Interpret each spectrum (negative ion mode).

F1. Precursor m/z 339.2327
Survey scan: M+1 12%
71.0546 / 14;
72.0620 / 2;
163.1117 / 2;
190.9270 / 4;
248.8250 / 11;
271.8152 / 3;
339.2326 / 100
Ion formula C23H31O2-; adduct and structure open. A better scan would help confirm this. It comes off at 6.3 min. Collision energy 21.5.

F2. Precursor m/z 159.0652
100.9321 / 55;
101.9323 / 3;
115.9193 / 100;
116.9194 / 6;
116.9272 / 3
Likely inorganic or metal-containing ion. Confidence 0.80. The spectrum may be mixed. It comes off at 6.3 min. Collision energy 21.5.

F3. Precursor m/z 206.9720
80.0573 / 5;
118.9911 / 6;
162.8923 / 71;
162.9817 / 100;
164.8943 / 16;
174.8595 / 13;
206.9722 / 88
Likely inorganic or metal-containing ion. Confidence 0.80. The spectrum may be mixed. It comes off at 6.3 min. Collision energy 21.5.

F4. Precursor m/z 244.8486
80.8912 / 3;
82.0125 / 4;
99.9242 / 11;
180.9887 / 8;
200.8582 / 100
Likely inorganic or metal-containing ion. A better scan would help confirm this. Confidence 0.78. It comes off at 6.3 min. Collision energy 21.5.

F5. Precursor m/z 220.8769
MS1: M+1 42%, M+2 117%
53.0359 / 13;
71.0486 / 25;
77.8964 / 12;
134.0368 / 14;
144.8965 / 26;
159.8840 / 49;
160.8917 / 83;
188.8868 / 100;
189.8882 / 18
Likely inorganic or metal-containing ion. Confidence 0.80. It comes off at 6.3 min. Collision energy 21.5.

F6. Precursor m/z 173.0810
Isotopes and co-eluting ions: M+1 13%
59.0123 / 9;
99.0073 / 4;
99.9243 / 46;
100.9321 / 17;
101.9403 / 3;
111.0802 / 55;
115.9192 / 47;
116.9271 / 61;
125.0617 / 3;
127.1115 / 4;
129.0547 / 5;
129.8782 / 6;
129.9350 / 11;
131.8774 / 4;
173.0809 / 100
Likely inorganic or metal-containing ion. Confidence 0.80. It comes off at 6.3 min. Collision energy 21.5.

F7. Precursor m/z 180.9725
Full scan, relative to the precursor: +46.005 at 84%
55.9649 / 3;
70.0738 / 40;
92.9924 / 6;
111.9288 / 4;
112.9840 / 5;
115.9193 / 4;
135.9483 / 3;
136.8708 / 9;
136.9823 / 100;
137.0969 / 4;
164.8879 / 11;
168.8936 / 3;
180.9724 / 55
Likely inorganic or metal-containing ion. Confidence 0.80. It comes off at 6.3 min. Collision energy 21.5.

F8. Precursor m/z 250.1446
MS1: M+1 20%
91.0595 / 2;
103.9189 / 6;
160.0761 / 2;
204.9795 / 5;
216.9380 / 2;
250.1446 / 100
Likely inorganic or metal-containing ion. A better scan would help confirm this. Confidence 0.78. It comes off at 6.3 min. Collision energy 21.5.

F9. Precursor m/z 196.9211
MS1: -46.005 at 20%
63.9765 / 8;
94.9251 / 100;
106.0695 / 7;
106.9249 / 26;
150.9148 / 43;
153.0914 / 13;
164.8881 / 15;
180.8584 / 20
Likely inorganic or metal-containing ion. Confidence 0.80. It comes off at 6.4 min. Collision energy 21.5.

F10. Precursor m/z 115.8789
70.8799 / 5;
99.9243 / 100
Likely inorganic or metal-containing ion. A better scan would help confirm this. Confidence 0.78. The spectrum may be mixed. It comes off at 6.4 min. Collision energy 21.5.

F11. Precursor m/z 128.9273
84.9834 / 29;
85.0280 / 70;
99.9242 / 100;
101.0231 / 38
Likely inorganic or metal-containing ion. A better scan would help confirm this. Confidence 0.78. The spectrum may be mixed. It comes off at 6.4 min. Collision energy 21.5.

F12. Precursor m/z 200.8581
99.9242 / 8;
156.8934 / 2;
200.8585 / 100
Likely inorganic or metal-containing ion. A better scan would help confirm this. Confidence 0.78. It comes off at 6.4 min. Collision energy 21.5.

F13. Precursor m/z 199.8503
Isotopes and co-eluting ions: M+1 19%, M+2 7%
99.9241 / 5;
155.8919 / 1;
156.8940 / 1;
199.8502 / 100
Likely inorganic or metal-containing ion. Confidence 0.80. It comes off at 6.4 min. Collision energy 21.5.

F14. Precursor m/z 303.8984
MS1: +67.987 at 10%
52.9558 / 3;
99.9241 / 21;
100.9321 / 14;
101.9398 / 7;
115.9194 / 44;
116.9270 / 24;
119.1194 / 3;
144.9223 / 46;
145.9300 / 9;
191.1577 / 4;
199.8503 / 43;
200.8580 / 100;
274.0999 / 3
Likely inorganic or metal-containing ion. Confidence 0.80. It comes off at 6.4 min. Collision energy 21.5.

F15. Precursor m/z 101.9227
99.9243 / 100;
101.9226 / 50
Likely inorganic or metal-containing ion. A better scan would help confirm this. Confidence 0.78. The spectrum may be mixed. It comes off at 6.4 min. Collision energy 21.5.

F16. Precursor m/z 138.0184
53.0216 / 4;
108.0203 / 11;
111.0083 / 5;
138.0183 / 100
Likely inorganic or metal-containing ion. A better scan would help confirm this. Confidence 0.76. It comes off at 6.4 min. Collision energy 21.5.

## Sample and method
Species: Solanum lycopersicum
Mass spectrometer: Thermo Q Exactive Plus Orbitrap
This injection: extract: isopropanol/chloroform/methanol lipid extraction; treatment: hypoxia (48 h waterlogging); strain: Moneymaker; method: C30 reversed phase, negative mode; material: roots; chromatography: Reversed phase; Thermo Accucore C30 (150 x 2.1mm,2.6um)
Project: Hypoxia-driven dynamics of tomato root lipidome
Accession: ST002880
